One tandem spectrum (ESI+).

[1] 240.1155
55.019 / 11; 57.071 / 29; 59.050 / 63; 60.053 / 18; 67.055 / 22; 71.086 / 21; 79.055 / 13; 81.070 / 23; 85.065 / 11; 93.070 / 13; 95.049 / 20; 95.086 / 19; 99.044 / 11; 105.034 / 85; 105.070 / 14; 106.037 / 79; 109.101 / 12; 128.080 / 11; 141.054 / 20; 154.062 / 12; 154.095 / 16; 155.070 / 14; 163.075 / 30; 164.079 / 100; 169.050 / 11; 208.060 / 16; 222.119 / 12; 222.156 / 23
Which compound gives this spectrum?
Ion formula probably C13H19ClNO+. Likely class: Benzene and substituted derivatives. A better scan would help confirm this. RT 5.2 min.
Assigned peaks: 55.019 C3H3O+ | 57.071 C4H9+ | 59.050 C3H7O+ | 67.055 C5H7+ | 71.086 C5H11+ | 79.055 C6H7+ | 81.070 C6H9+ | 85.065 C5H9O+ | 93.070 C7H9+ | 95.049 C6H7O+ | 95.086 C7H11+ | 105.034 C7H5O+ | 105.070 C8H9+ | 109.101 C8H13+

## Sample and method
Source given for the study: chemicals
Mass spectrometer: Q Exactive Plus
Dose: 0.1 uM
Time: 10080 min
Material: hydroxybupropion
Setting: Metal surface
Title: Swabbing Project Massive Documents data
